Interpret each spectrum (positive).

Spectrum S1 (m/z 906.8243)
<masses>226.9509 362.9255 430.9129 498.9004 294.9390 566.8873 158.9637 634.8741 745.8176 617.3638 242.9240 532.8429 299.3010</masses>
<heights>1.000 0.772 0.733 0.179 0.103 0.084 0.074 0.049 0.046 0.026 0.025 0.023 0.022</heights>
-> Probably not a sample metabolite as such: salt cluster ion, C13H13O26Na14+. RT 1.8 min.

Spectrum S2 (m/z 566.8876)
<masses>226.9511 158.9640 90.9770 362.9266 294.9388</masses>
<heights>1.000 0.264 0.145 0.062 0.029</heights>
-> Reads as inorganic or metal-containing ion. RT 1.8 min.

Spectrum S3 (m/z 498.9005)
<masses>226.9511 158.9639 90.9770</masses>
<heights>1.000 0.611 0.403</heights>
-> Probably not a sample metabolite as such: salt cluster ion, C7H3O10F6Na6+. RT 1.8 min.

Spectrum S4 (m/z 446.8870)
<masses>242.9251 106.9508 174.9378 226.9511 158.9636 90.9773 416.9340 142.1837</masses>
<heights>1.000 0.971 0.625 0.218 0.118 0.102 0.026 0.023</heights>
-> Reads as inorganic or metal-containing ion. RT 1.8 min.

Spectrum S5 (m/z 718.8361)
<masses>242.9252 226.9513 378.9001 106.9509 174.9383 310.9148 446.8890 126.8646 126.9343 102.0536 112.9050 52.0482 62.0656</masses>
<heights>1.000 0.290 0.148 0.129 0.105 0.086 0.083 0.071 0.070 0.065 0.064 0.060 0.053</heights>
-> Probably not a sample metabolite as such: salt cluster ion, C10H10O20Na10K+. RT 1.8 min.

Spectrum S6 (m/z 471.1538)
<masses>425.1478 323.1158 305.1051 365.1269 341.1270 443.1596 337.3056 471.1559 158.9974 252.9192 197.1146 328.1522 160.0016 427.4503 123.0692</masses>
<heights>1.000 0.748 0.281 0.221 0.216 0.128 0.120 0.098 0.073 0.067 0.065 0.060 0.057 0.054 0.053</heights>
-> Precursor loses CO to 443.1596, CH2O2 to 425.1478. RT 3.9 min.

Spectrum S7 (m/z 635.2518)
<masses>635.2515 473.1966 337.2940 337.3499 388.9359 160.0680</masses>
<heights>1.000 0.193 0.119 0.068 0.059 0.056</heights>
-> Ion formula C26H44NaO16+; adduct and structure open. A better scan would help confirm this. RT 4.0 min.

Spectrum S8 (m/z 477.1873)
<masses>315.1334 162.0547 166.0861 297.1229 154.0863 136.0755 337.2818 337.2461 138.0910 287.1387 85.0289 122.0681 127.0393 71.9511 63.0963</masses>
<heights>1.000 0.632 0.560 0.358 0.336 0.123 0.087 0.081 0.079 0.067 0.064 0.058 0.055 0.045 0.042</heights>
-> Precursor loses C6H10O5 to 315.1334, C6H12O6 to 297.1229. Candidate ion formulas, none certain: C23H29N2O9+ (score 0.50, explains 84%). The first would be C23H28N2O9 as [M+H]+. If C23H29N2O9+: assigned ions: 315.1334 C17H19N2O4+, 297.1229 C17H17N2O3+, 287.1387 C16H19N2O3+, 166.0861 C9H12NO2+, 162.0547 C9H8NO2+, 154.0863 C8H12NO2+, 138.0910 C8H12NO+, 136.0755 C8H10NO+, 127.0393 C6H7O3+, 85.0289 C4H5O2+. RT 4.2 min.

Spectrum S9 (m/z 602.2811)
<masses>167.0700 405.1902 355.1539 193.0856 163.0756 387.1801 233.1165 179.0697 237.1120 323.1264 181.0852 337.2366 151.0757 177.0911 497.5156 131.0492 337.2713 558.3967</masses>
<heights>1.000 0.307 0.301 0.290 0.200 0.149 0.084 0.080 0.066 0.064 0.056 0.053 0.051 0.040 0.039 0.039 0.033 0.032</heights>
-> Tentatively COc1cc(CC(CO)C(COC2OC(CO)C(O)C(O)C2O)Cc2cc(OC)c(O)c(OC)c2)cc(OC)c1O or a related isomer (C28H40O13, [M+NH4]+). Class: Lignan glycosides. RT 4.3 min.
Candidates for C28H40O13 [M+NH4]+, with the chance of each: COc1cc(CC(CO)C(COC2OC(CO)C(O)C(O)C2O)Cc2cc(OC)c(O)c(OC)c2)cc(OC)c1O (0.23); COCC(Cc1cc(OC)c(O)c(OC)c1)C(COC1OC(CO)C(O)C(O)C1O)Cc1cc(O)c(O)c(OC)c1 (0.04); COc1cc(CC(CO)C(CO)Cc2cc(OC)c(OC3OC(CO)C(O)C(O)C3O)c(OC)c2)cc(OC)c1O (0.03); something else (0.70)
Annotated peaks: 405.1902 = C22H29O7+; 337.2366 = C20H33O4+; 323.1264 = C20H19O4+; 237.1120 = C13H17O4+; 233.1165 = C14H17O3+; 193.0856 = C11H13O3+; 181.0852 = C10H13O3+; 179.0697 = C10H11O3+; 177.0911 = C11H13O2+; 167.0700 = C9H11O3+; 163.0756 = C10H11O2+; 151.0757 = C9H11O2+

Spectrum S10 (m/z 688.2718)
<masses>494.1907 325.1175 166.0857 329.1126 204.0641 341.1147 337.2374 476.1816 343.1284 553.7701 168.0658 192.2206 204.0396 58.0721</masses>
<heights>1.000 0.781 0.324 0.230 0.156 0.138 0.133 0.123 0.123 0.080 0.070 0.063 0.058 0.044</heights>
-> Tentative composition C33H42N3O13+. RT 4.3 min.
Annotated peaks: 494.1907 = C26H28N3O7+; 476.1816 = C26H26N3O6+; 343.1284 = C18H19N2O5+; 341.1147 = C18H17N2O5+; 337.2374 = C20H33O4+; 329.1126 = C17H17N2O5+; 325.1175 = C18H17N2O4+; 204.0396 = C9H6N3O3+; 168.0658 = C8H10NO3+; 166.0857 = C9H12NO2+

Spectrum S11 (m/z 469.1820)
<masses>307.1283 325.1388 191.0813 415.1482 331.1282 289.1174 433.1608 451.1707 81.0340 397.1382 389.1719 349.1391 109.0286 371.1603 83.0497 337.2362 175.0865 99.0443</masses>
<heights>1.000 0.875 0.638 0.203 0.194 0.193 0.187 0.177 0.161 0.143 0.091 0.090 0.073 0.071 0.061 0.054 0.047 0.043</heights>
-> Tentative composition C21H29N2O10+. RT 4.4 min.
Annotated peaks: 451.1707 = C21H27N2O9+ (H2O lost); 433.1608 = C21H25N2O8+ (2 H2O lost); 397.1382 = C21H21N2O6+ (H8O4 lost); 389.1719 = C20H25N2O6+ (CH4O4 lost); 371.1603 = C20H23N2O5+ (CH6O5 lost); 349.1391 = C17H21N2O6+; 331.1282 = C17H19N2O5+; 325.1388 = C15H21N2O6+; 307.1283 = C15H19N2O5+; 289.1174 = C15H17N2O4+; 191.0813 = C10H11N2O2+; 175.0865 = C10H11N2O+; 109.0286 = C6H5O2+; 99.0443 = C5H7O2+; 83.0497 = C5H7O+; 81.0340 = C5H5O+

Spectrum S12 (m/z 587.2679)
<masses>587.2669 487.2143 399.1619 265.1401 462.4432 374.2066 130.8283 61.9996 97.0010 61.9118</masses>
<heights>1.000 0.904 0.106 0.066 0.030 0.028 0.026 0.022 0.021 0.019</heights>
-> Tentative composition C28H43O13+. Another ion of the same compound would help confirm this. RT 4.6 min.

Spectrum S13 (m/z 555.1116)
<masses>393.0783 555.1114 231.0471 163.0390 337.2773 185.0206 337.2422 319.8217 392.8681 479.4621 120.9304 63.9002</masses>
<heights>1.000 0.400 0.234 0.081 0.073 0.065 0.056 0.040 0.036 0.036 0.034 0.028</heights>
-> Tentatively O=C(C=Cc1ccc(O)c(O)c1)OOC1C(O)CC(O)(C(=O)O)CC1OC(=O)C=Cc1ccc(O)c(O)c1 or a related isomer (C25H24O13, [M+Na]+). RT 4.6 min.
Candidates for C25H24O13 [M+Na]+, with the chance of each: O=C(C=Cc1ccc(O)c(O)c1)OC1CC(O)(C(=O)O)CC(O)C1(O)OC(=O)C=Cc1ccc(O)c(O)c1 (0.05); O=C(C=Cc1ccc(O)c(O)c1)OOC1C(O)CC(O)(C(=O)O)CC1OC(=O)C=Cc1ccc(O)c(O)c1 (0.03); O=C(C=Cc1ccc(O)c(O)c1)OOC1CC(O)(C(=O)O)CC(O)C1OC(=O)C=Cc1ccc(O)c(O)c1 (0.03); something else (0.89)
Annotated peaks: 555.1114 = precursor; 393.0783 = C16H18NaO10+; 231.0471 = C7H12NaO7+; 185.0206 = C9H6NaO3+; 163.0390 = C9H7O3+

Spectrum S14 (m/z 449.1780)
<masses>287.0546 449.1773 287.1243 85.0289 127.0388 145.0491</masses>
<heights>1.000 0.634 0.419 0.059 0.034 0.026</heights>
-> Likely formula C21H30O9 ([M+Na]+, ion C21H30NaO9+). RT 4.6 min.

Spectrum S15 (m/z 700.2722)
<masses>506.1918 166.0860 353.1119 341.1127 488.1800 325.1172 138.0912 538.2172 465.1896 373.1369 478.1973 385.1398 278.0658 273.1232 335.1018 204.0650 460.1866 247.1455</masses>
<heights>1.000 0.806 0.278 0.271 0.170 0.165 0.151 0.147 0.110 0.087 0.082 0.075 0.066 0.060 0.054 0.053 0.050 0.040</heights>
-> Tentative composition C34H42N3O13+. RT 4.7 min.
Annotated peaks: 538.2172 = C28H32N3O8+; 506.1918 = C27H28N3O7+; 478.1973 = C26H28N3O6+; 460.1866 = C26H26N3O5+; 385.1398 = C20H21N2O6+; 353.1119 = C19H17N2O5+; 341.1127 = C18H17N2O5+; 335.1018 = C19H15N2O4+; 325.1172 = C18H17N2O4+; 278.0658 = C13H12NO6+; 273.1232 = C15H17N2O3+; 204.0650 = C11H10NO3+; 166.0860 = C9H12NO2+; 138.0912 = C8H12NO+

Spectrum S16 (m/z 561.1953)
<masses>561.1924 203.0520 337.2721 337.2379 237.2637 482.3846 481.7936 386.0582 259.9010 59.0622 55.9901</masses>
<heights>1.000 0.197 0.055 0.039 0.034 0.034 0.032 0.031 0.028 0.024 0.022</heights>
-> Tentative composition C26H34NaO12+. RT 4.7 min.

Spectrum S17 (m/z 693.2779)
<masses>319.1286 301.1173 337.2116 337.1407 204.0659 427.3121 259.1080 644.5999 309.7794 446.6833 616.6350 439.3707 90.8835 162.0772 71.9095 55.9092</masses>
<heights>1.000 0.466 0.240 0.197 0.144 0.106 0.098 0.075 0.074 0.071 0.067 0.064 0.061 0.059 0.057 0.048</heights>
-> Likely formula C35H40N4O11 ([M+H]+, ion C35H41N4O11+). RT 4.8 min.
Candidates for C35H40N4O11 [M+H]+, with the chance of each: COC(=O)C1C(=O)c2c([nH]c(Cc3[nH]c(C=O)c(C)c3CCO)c2C)C1c1[nH]c(C=C2NC(=O)C(C(O)CO)=C2CO)c(C)c1CCC(=O)O (in silico) (0.11); something else (0.89)
Annotated peaks: 337.2116 = C18H29N2O4+; 337.1407 = C16H21N2O6+; 319.1286 = C16H19N2O5+; 301.1173 = C16H17N2O4+; 259.1080 = C14H15N2O3+; 204.0659 = C11H10NO3+; 162.0772 = C6H12NO4+

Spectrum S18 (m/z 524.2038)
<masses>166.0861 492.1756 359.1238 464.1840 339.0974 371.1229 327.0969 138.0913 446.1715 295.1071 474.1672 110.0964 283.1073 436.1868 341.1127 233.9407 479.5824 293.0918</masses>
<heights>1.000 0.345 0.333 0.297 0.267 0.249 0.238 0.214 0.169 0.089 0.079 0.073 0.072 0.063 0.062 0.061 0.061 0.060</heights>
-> Likely formula C27H29N3O8 ([M+H]+, ion C27H30N3O8+). RT 4.8 min.
Annotated peaks: 492.1756 = C26H26N3O7+ (CH4O lost); 474.1672 = C26H24N3O6+ (CH6O2 lost); 446.1715 = C25H24N3O5+ (C2H6O3 lost); 436.1868 = C24H26N3O5+ (C3H4O3 lost); 371.1229 = C19H19N2O6+; 359.1238 = C18H19N2O6+; 341.1127 = C18H17N2O5+; 339.0974 = C18H15N2O5+; 327.0969 = C17H15N2O5+; 295.1071 = C17H15N2O3+; 293.0918 = C17H13N2O3+; 283.1073 = C16H15N2O3+; 166.0861 = C9H12NO2+; 138.0913 = C8H12NO+; 110.0964 = C7H12N+

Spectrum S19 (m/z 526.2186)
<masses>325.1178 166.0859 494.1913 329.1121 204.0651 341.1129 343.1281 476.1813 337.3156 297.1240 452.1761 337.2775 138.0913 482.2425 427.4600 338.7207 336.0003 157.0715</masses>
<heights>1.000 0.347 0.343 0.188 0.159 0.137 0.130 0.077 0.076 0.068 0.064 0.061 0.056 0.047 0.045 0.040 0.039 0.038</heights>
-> Likely formula C27H31N3O8 ([M+H]+, ion C27H32N3O8+). Class: Tetrapyrroles and derivatives. RT 4.9 min.
Annotated peaks: 494.1913 = C26H28N3O7+ (CH4O lost); 476.1813 = C26H26N3O6+ (CH6O2 lost); 343.1281 = C18H19N2O5+; 341.1129 = C18H17N2O5+; 329.1121 = C17H17N2O5+; 325.1178 = C18H17N2O4+; 297.1240 = C17H17N2O3+; 204.0651 = C11H10NO3+; 166.0859 = C9H12NO2+; 138.0913 = C8H12NO+

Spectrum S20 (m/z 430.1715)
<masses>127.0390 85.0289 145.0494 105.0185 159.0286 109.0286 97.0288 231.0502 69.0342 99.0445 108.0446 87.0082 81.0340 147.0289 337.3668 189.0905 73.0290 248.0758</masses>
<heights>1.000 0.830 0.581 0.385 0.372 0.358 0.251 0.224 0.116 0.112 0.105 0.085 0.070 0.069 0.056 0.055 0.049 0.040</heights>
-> Tentatively C=CCc1ccc(OC2OC(COC(=O)CC(=O)O)C(O)C(O)C2O)c(OC)c1 or a related isomer (C19H24O10, [M+NH4]+). RT 5.5 min.
Candidates for C19H24O10 [M+NH4]+, with the chance of each: C=CCc1ccc(OC2OC(COC(=O)CC(=O)O)C(O)C(O)C2O)c(OC)c1 (0.26); something else (0.74)
Annotated peaks: 248.0758 = C9H14NO7+; 231.0502 = C9H11O7+; 189.0905 = C12H13O2+; 159.0286 = C6H7O5+; 147.0289 = C5H7O5+; 145.0494 = C6H9O4+; 127.0390 = C6H7O3+; 109.0286 = C6H5O2+; 105.0185 = C3H5O4+; 99.0445 = C5H7O2+; 97.0288 = C5H5O2+; 87.0082 = C3H3O3+; 85.0289 = C4H5O2+; 81.0340 = C5H5O+; 73.0290 = C3H5O2+; 69.0342 = C4H5O+

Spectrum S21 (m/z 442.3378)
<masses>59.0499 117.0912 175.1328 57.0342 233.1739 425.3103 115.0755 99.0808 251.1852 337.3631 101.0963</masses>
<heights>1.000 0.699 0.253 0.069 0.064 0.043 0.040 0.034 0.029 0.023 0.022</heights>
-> Likely PPG (7), CC(O)COC(C)COC(C)COC(C)COC(C)COC(C)COC(C)CO (C21H44O8, [M+NH4]+). Class: Organooxygen compounds. RT 6.1 min.
Candidates for C21H44O8 [M+NH4]+, with the chance of each: PPG (7), CC(O)COC(C)COC(C)COC(C)COC(C)COC(C)COC(C)CO (0.86); CC(O)COCC(C)OCC(C)OCC(C)OCC(C)OCC(C)OCC(C)O (0.03); something else (0.11)
Annotated peaks: 425.3103 = C21H45O8+ (NH3 lost); 233.1739 = C12H25O4+; 175.1328 = C9H19O3+; 117.0912 = C6H13O2+; 59.0499 = C3H7O+; 57.0342 = C3H5O+

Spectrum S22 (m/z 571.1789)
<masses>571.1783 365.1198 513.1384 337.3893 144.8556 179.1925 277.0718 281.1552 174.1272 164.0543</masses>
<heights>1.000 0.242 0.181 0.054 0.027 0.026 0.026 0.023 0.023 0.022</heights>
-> Tentative composition C27H32NaO12+. RT 6.4 min.
Annotated peaks: 571.1783 = precursor; 365.1198 = C16H22NaO8+; 281.1552 = C19H21O2+; 277.0718 = C14H13O6+

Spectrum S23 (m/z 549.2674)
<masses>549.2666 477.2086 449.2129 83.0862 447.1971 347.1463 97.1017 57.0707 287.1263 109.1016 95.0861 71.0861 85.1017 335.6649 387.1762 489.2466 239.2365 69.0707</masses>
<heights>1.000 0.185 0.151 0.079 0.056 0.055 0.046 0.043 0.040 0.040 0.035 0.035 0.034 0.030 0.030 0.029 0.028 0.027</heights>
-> Tentative composition C27H42NaO10+. RT 7.4 min.
Annotated peaks: 549.2666 = precursor; 489.2466 = C25H38NaO8+ (C2H4O2 lost); 477.2086 = C23H34NaO9+ (C4H8O lost); 449.2129 = C22H34NaO8+; 447.1971 = C22H32NaO8+; 387.1762 = C20H28NaO6+; 347.1463 = C17H24NaO6+; 287.1263 = C15H20NaO4+; 239.2365 = C16H31O+; 109.1016 = C8H13+; 97.1017 = C7H13+; 95.0861 = C7H11+; 85.1017 = C6H13+; 83.0862 = C6H11+; 71.0861 = C5H11+; 69.0707 = C5H9+; 57.0707 = C4H9+

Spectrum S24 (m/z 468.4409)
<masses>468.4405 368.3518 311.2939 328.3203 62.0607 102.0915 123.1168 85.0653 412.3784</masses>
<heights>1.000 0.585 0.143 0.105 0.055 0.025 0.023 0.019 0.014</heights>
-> Likely CCCCCCCCCCCCCCCCCC(=O)OCCN1C(C)(C)CC(O)CC1(C)C or a close isomer (C29H57NO3, [M+H]+). RT 7.6 min.
Candidates for C29H57NO3 [M+H]+, with the chance of each: CCCCCCCCCCCCCCCCCC(=O)OCCN1C(C)(C)CC(O)CC1(C)C (0.71); something else (0.29)
Annotated peaks: 468.4405 = precursor; 368.3518 = C23H46NO2+; 328.3203 = C20H42NO2+; 311.2939 = C20H39O2+; 102.0915 = C5H12NO+; 62.0607 = C2H8NO+

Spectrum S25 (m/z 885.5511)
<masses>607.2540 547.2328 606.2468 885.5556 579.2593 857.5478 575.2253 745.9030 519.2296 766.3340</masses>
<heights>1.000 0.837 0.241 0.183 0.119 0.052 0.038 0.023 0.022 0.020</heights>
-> Tentatively Pheophytin-b, C=Cc1c(C)c2cc3nc(c4c5[nH]c(cc6nc(cc1[nH]2)C(C=O)=C6CC)c(C)c5C(=O)C4C(=O)OC)C(CCC(=O)OCC=C(C)CCCC(C)CCCC(C)CCCC(C)C)C3C or a related isomer (C55H72N4O6, [M+H]+). Class: Tetrapyrroles and derivatives. RT 7.9 min.
Candidates for C55H72N4O6 [M+H]+, with the chance of each: Pheophytin-b, C=Cc1c(C)c2cc3nc(c4c5[nH]c(cc6nc(cc1[nH]2)C(C=O)=C6CC)c(C)c5C(=O)C4C(=O)OC)C(CCC(=O)OCC=C(C)CCCC(C)CCCC(C)CCCC(C)C)C3C (0.66); something else (0.34)
Annotated peaks: 885.5556 = precursor; 607.2540 = C35H35N4O6+; 606.2468 = C35H34N4O6+•; 579.2593 = C34H35N4O5+; 547.2328 = C33H31N4O4+

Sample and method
Organism or sample type: Senecio
Acquired on: Orbitrap Fusion
Setting: botanical garden, adult live plants
Material: flower
Project: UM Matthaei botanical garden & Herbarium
Tags: Plant peptides
